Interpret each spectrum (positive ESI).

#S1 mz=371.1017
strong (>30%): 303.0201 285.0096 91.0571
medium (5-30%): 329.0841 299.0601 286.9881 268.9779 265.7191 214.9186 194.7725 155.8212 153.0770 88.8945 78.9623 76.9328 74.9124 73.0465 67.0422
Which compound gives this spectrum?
Likely siloxane background ion. Estimated probability 0.95. Elutes at 0.2 min.

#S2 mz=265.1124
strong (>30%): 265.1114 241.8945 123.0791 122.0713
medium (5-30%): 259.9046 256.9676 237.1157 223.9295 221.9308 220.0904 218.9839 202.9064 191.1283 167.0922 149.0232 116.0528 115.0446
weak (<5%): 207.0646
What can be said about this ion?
Tentative composition C12H17N4OS+. Estimated probability 0.80. Elutes at 0.6 min.
Fragment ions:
  116.0528 = C5H10NS+
  122.0713 = C6H8N3+
  123.0791 = C6H9N3+•
  167.0922 = C7H11N4O+ loss of C5H6S
  191.1283 = C10H15N4+ loss of C2H2OS
  220.0904 = C11H14N3S+ loss of CH3NO
  237.1157 = C11H17N4S+ loss of CO
  265.1114 = precursor

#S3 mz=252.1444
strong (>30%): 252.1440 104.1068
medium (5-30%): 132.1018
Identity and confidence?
Ion C10H22NO6+, likely [M]+ of C10H22NO6; structure open. Estimated probability 0.80. Elutes at 0.7 min.
Fragment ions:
  104.1068 = C5H14NO+
  132.1018 = C6H14NO2+
  252.1440 = precursor
Possible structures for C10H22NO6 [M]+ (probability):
  C[N+](C)(C)CCOC(=O)C(O)C(O)C(O)CO (in silico): 20%
  not listed: 80%

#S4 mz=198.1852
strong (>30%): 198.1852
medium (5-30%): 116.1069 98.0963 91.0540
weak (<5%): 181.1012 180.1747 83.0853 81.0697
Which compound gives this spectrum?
[M+H]+ of C12H23NO; best candidate, uncertain: 2-(cyclohexylamino)cyclohexan-1-ol, OC1CCCCC1NC1CCCCC1. Class: Organooxygen compounds. Estimated probability 0.63. Elutes at 0.8 min.
Fragment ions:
  81.0697 = C6H9+
  83.0853 = C6H11+
  91.0540 = C7H7+
  98.0963 = C6H12N+
  116.1069 = C6H14NO+ loss of C6H10
  180.1747 = C12H22N+ loss of H2O
  198.1852 = precursor
Possible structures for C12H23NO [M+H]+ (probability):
  2-(cyclohexylamino)cyclohexan-1-ol, OC1CCCCC1NC1CCCCC1: 63%
  not listed: 37%

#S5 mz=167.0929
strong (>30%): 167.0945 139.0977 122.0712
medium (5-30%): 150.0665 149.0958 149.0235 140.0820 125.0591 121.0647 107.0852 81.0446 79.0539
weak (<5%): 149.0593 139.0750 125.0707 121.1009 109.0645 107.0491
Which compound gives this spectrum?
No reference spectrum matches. Candidate ion formulas, none certain: C7H11N4O+ (score 0.89, explains 60%). If C7H11N4O+: main product ions: 150.0665 C7H8N3O+, 140.0820 C6H10N3O+, 139.0977 C6H11N4+, 125.0707 C6H9N2O+, 122.0712 C6H8N3+, 81.0446 C4H5N2+. Mass differences fit NH3 to 150.0665, HCN to 140.0820, CO to 139.0977, CH3NO to 122.0712. Elutes at 1.0 min.

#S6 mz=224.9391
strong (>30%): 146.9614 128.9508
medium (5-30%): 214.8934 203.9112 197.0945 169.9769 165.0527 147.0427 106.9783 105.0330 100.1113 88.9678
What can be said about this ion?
Likely inorganic or metal-containing ion. Estimated probability 0.80. Elutes at 1.0 min.

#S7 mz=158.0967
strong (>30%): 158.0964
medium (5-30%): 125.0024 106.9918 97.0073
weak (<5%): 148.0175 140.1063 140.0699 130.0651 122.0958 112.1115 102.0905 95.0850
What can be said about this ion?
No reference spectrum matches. No formula scored well. By mass alone: 130.0651 C9H8N+. Elutes at 1.0 min.

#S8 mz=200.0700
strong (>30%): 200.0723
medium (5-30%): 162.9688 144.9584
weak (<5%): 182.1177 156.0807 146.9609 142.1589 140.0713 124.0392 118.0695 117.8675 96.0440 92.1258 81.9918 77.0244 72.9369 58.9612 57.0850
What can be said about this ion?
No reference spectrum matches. No formula scored well. Mass differences fit CO2 to 156.0807. By mass alone: 156.0807 C11H10N+, 124.0392 C6H6NO2+. Elutes at 1.1 min.

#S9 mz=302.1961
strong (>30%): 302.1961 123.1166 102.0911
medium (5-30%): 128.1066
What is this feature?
[M+H]+ of C15H27NO5; best candidate, uncertain: CC1(C)CC(OC(=O)CCC(=O)O)CC(C)(C)N1CCO. Estimated probability 0.65. Elutes at 1.5 min.
Fragment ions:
  102.0911 = C5H12NO+
  123.1166 = C9H15+
  128.1066 = C7H14NO+
  302.1961 = precursor
Possible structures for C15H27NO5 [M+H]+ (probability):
  CC1(C)CC(OC(=O)CCC(=O)O)CC(C)(C)N1CCO: 65%
  CC1(C)CC(O)CC(C)(C)N1CCOC(=O)CCC(=O)O: 5%
  CCON1C(C)(C)CC(OC(=O)CCC(=O)O)CC1(C)C: 4%
  CC(O)N1C(C)(C)CC(OC(=O)CCC(=O)O)CC1(C)C: 3%
  not listed: 23%

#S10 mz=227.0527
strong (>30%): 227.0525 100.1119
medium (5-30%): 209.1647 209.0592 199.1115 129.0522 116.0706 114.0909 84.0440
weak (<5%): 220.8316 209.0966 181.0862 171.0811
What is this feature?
Ion C8H12NaO6+, likely [M+Na]+ of C8H12O6; structure open. Elutes at 1.7 min.

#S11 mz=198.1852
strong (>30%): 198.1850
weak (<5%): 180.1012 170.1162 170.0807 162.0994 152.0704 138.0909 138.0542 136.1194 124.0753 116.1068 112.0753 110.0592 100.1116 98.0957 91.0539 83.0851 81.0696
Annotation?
Ion C12H24NO+, likely [M+H]+ of C12H23NO; structure open. Estimated probability 0.86. Elutes at 2.1 min.
Fragment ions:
  81.0696 = C6H9+
  83.0851 = C6H11+
  91.0539 = C7H7+
  98.0957 = C6H12N+
  100.1116 = C6H14N+ loss of C6H10O
  112.0753 = C6H10NO+ loss of C6H14
  116.1068 = C6H14NO+ loss of C6H10
  198.1850 = precursor

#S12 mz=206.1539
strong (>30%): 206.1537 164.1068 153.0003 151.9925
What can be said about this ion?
Composition C13H20NO+; not identified further. Elutes at 3.2 min.

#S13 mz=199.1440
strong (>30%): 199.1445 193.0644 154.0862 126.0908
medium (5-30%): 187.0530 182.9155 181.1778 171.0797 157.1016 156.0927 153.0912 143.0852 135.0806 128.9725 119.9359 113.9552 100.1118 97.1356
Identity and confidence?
Tentative composition C10H19N2O2+. Estimated probability 0.80. Elutes at 3.4 min.
Fragment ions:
  100.1118 = C6H14N+ loss of C4H5NO2
  126.0908 = C7H12NO+ loss of C3H7NO
  135.0806 = C9H11O+ loss of CH8N2O
  153.0912 = C9H13O2+ loss of CH6N2
  154.0862 = C8H12NO2+ loss of C2H7N
  199.1445 = precursor

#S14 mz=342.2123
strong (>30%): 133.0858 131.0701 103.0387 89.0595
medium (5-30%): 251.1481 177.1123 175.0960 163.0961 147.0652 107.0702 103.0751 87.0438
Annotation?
Tentatively CCOC(=O)COCCOCCOCCOCCOCCO or a related isomer (C14H28O8, [M+NH4]+). Estimated probability 0.51. Elutes at 3.9 min.
Fragment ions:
  87.0438 = C4H7O2+
  89.0595 = C4H9O2+
  103.0387 = C4H7O3+
  103.0751 = C5H11O2+
  107.0702 = C4H11O3+
  131.0701 = C6H11O3+
  133.0858 = C6H13O3+
  147.0652 = C6H11O4+
  163.0961 = C7H15O4+
  175.0960 = C8H15O4+
  177.1123 = C8H17O4+
  251.1481 = C11H23O6+ loss of C3H9NO2
Possible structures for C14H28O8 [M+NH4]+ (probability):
  CCOC(=O)COCCOCCOCCOCCOCCO: 42%
  not listed: 58%

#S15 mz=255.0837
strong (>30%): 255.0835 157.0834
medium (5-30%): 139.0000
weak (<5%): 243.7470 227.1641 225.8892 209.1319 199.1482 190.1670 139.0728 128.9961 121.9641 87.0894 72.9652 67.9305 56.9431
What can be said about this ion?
Ion C10H16NaO6+, likely [M+Na]+ of C10H16O6; structure open. A better scan would help confirm this. Estimated probability 0.93. Elutes at 4.2 min.
Fragment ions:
  139.0000 = C4H4NaO4+
  139.0728 = C6H12NaO2+
  157.0834 = C6H14NaO3+ loss of C4H2O3
  255.0835 = precursor
Possible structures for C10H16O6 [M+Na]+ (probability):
  4-[2,2-bis(hydroxymethyl)butoxy]-4-oxobut-2-enoic acid, CCC(CO)(CO)COC(=O)C=CC(=O)O: 17%
  not listed: 83%

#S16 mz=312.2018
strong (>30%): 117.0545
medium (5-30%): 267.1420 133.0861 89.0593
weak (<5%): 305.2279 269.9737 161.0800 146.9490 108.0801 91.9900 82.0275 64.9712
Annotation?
Ion C13H30NO7+, likely [M+NH4]+ of C13H26O7; structure open. A better scan would help confirm this. Estimated probability 0.89. Elutes at 4.5 min.
Fragment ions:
  89.0593 = C4H9O2+
  117.0545 = C5H9O3+
  133.0861 = C6H13O3+
  161.0800 = C7H13O4+
Possible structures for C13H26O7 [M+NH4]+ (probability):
  COCCOCCOCCOCCOCCC(=O)OC: 25%
  not listed: 75%

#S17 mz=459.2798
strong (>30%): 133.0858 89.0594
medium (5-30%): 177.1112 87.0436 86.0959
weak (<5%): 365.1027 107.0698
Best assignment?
[M+H]+ of C20H42O11, probably decaethylene glycol, OCCOCCOCCOCCOCCOCCOCCOCCOCCOCCO. Class: Organooxygen compounds. Estimated probability 0.77. Elutes at 6.1 min.
Fragment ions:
  87.0436 = C4H7O2+
  89.0594 = C4H9O2+
  107.0698 = C4H11O3+
  133.0858 = C6H13O3+
  177.1112 = C8H17O4+
Possible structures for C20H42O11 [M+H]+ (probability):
  decaethylene glycol, OCCOCCOCCOCCOCCOCCOCCOCCOCCOCCO: 77%
  not listed: 23%

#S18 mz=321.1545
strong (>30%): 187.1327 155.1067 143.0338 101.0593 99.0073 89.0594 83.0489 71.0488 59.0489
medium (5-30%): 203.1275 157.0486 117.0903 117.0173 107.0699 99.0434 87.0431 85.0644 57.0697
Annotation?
Ion C14H25O8+, likely [M+H]+ of C14H24O8; structure open. A better scan would help confirm this. Estimated probability 0.85. Elutes at 6.2 min.
Fragment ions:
  57.0697 = C4H9+
  59.0489 = C3H7O+
  71.0488 = C4H7O+
  83.0489 = C5H7O+
  85.0644 = C5H9O+
  87.0431 = C4H7O2+
  89.0594 = C4H9O2+
  99.0073 = C4H3O3+
  99.0434 = C5H7O2+
  101.0593 = C5H9O2+
  107.0699 = C4H11O3+
  117.0173 = C4H5O4+
  117.0903 = C6H13O2+
  143.0338 = C6H7O4+
  155.1067 = C9H15O2+
  157.0486 = C7H9O4+
  187.1327 = C10H19O3+
  203.1275 = C10H19O4+
Possible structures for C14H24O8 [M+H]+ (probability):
  bis[2-(2-methoxyethoxy)ethyl] (Z)-but-2-enedioate, COCCOCCOC(=O)C=CC(=O)OCCOCCOC: 15%
  not listed: 85%

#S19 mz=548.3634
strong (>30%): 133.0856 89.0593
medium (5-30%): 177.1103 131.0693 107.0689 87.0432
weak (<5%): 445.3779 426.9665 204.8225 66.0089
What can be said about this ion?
Ion C24H54NO12+, likely [M+NH4]+ of C24H50O12; structure open. Class: Organooxygen compounds. A better scan would help confirm this. Estimated probability 0.88. Elutes at 6.5 min.
Fragment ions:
  87.0432 = C4H7O2+
  89.0593 = C4H9O2+
  131.0693 = C6H11O3+
  133.0856 = C6H13O3+

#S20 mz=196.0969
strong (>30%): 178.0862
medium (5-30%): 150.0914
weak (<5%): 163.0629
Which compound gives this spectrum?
[M+H]+ of C10H13NO3; best candidate, uncertain: 4-hydroxy-3-(propylamino)benzoic acid, CCCNc1cc(C(=O)O)ccc1O. Estimated probability 0.52. Elutes at 6.7 min.
Fragment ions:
  150.0914 = C9H12NO+ loss of CH2O2
  178.0862 = C10H12NO2+ loss of H2O
Possible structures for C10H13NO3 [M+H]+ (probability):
  4-hydroxy-3-(propylamino)benzoic acid, CCCNc1cc(C(=O)O)ccc1O: 52%
  not listed: 48%

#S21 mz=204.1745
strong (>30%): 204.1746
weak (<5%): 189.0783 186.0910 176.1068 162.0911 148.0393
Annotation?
Tentative composition C14H22N+. Elutes at 7.1 min.

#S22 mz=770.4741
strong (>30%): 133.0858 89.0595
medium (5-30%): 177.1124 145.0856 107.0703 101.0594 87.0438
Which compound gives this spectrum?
Ion C33H72NO18+, likely [M+NH4]+ of C33H68O18; structure open. Estimated probability 0.89. Elutes at 7.6 min.
Fragment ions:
  87.0438 = C4H7O2+
  89.0595 = C4H9O2+
  101.0594 = C5H9O2+
  107.0703 = C4H11O3+
  133.0858 = C6H13O3+
  145.0856 = C7H13O3+
  177.1124 = C8H17O4+
Possible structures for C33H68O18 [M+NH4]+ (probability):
  OCCOCCOCCOCCOCCOCC(COCCOCCOCCOCCOCCO)OCCOCCOCCOCCOCCO: 13%
  not listed: 87%

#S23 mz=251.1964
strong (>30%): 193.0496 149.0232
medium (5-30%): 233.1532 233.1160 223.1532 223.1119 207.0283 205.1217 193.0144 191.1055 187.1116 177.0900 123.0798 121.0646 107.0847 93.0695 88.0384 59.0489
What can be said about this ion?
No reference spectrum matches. No formula scored well. By mass alone: 59.0489 C3H7O+. Elutes at 7.7 min.

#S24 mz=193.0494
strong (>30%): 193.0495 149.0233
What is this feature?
Composition C10H9O4+; not identified further. A better scan would help confirm this. Estimated probability 0.98. Elutes at 8.0 min.
Fragment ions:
  149.0233 = C8H5O3+ loss of C2H4O
  193.0495 = precursor
Possible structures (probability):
  3,6-dioxabicyclo[6.2.2]dodeca-1(10),8,11-triene-2,7-dione, O=C1OCCOC(=O)c2ccc1cc2 as [M+H]+: 24%
  4-[(2-hydroxyethoxy)carbonyl]benzoic acid, O=C(O)c1ccc(C(=O)OCCO)cc1 as [M+H-H2O]+: 6%
  3,6-dioxabicyclo[6.3.1]dodeca-1(12),8,10-triene-2,7-dione, O=C1OCCOC(=O)c2cccc1c2 as [M+H]+: 4%
  not listed: 66%

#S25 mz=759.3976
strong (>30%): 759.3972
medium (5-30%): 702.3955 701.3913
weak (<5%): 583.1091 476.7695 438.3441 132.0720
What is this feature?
Tentative composition C45H56N2NaO7+. Estimated probability 0.57. Elutes at 8.2 min.
Fragment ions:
  701.3913 = C43H54N2NaO5+ loss of C2H2O2
  759.3972 = precursor

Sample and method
Source given for the study: environmental samples
MS platform: Q Exactive
Preparation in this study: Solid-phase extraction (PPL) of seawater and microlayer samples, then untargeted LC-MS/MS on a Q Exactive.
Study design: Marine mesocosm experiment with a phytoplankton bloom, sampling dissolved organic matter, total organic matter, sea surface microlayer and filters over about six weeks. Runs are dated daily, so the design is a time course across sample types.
This injection: material: filter; extract: solid-phase extraction (PPL); setting: seaspray mesocosm
Project: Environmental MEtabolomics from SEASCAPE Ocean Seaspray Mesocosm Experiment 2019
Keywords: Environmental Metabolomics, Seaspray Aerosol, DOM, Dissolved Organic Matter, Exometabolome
